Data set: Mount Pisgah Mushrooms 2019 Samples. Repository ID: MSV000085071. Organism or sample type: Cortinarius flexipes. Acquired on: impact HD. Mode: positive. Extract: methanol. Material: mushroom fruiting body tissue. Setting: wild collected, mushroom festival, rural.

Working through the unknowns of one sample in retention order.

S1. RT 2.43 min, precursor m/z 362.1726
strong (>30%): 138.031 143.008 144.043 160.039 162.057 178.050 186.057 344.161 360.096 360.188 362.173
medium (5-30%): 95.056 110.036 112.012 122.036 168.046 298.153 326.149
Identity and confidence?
Mass differences fit H2O to 344.161.

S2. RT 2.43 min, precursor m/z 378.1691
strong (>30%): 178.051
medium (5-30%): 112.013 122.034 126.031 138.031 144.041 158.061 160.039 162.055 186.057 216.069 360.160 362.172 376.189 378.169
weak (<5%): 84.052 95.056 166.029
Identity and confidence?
No confident match or formula.

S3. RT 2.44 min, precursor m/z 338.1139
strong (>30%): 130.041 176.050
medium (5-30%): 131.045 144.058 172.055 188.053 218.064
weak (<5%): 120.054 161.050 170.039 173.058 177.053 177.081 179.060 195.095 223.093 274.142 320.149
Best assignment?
Ranked ion formulas (unconfirmed): C16H18F2N3OS+ (75% of fragment height). If right, neutral C16H17F2N3OS, [M+H]+. Assuming C16H18F2N3OS+: fragment formulas: 218.064 C12H12NOS+, 177.081 C10H10FN2+, 172.055 C11H7FN+, 170.039 C6H8N3OS+, 144.058 C5H7FN3O+.

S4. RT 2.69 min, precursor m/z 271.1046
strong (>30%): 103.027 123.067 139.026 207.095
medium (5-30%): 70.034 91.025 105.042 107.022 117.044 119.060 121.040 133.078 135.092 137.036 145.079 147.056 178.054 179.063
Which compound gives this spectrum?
Fragments with one fitting formula: 135.092 C8H11N2+, 119.060 C7H7N2+, 117.044 C7H5N2+.

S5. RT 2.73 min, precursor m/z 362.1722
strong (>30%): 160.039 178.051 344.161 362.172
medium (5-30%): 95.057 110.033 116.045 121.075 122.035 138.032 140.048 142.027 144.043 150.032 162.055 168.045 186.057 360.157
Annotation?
Mass differences fit H2O to 344.161. Fragments with one fitting formula: 121.075 C7H9N2+.

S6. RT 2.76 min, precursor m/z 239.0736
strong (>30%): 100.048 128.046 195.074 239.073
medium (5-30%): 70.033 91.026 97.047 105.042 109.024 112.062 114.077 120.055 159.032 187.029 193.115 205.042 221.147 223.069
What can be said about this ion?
Not annotated.

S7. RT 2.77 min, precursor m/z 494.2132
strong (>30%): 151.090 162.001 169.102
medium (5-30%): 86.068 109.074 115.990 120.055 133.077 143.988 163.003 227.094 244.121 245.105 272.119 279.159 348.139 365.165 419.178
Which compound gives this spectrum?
Mass differences fit C2H5NO2 to 419.178. Fragments with one fitting formula: 169.102 C13H13+, 120.055 C6H6N3+.

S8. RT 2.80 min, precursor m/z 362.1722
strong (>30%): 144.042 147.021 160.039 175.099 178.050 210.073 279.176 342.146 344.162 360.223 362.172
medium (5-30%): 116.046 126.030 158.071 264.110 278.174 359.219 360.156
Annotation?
Mass differences fit H2O to 344.162. Fragments with one fitting formula: 158.071 C9H8N3+.

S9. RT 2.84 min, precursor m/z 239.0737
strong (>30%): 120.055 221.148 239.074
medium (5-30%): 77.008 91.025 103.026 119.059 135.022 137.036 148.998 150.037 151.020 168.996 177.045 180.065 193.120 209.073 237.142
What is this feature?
Unknown.

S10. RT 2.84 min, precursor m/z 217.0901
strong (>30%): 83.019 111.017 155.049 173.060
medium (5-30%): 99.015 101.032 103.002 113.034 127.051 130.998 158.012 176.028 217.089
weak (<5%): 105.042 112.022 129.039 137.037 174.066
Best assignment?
No confident match or formula.

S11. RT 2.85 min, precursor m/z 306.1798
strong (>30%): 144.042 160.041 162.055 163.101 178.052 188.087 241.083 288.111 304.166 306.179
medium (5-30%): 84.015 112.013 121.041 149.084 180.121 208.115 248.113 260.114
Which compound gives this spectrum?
Not annotated.

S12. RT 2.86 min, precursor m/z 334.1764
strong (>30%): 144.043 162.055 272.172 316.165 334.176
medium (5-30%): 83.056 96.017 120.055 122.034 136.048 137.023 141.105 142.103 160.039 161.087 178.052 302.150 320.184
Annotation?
Mass differences fit H2O to 316.165, CH4O to 302.150. Fragments with one fitting formula: 122.034 C5H4N3O+.

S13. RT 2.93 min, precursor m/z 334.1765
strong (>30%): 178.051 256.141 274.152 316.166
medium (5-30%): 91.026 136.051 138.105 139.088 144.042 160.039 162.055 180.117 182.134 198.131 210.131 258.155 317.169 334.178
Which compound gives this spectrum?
Best ion formula, uncertain: C17H24N3O4+.
Structure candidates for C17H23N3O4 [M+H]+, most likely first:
- O=C1CCN(C(=O)c2coc3c2C(=O)NCCC3)CCCCCN1 18%
- something else 82%
Peak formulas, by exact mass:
- 334.178 = precursor
- 316.166 = C17H22N3O3+
- 256.141 = C12H20N2O4+•
- 178.051 = C9H8NO3+
- 162.055 = C9H8NO2+
- 160.039 = C9H6NO2+
- 136.051 = C6H6N3O+

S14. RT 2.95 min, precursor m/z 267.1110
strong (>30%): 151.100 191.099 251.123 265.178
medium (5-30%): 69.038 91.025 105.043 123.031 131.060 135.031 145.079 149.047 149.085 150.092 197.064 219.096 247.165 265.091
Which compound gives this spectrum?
Best ion formula, uncertain: C11H15N4O4+. This scan alone may not settle the call. Some main peaks are unassigned, so the spectrum may be mixed.

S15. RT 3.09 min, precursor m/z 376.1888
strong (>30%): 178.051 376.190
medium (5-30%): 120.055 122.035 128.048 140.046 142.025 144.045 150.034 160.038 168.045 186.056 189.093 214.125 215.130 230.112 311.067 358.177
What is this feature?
Mass differences fit H2O to 358.177. Fragments with one fitting formula: 120.055 C6H6N3+.
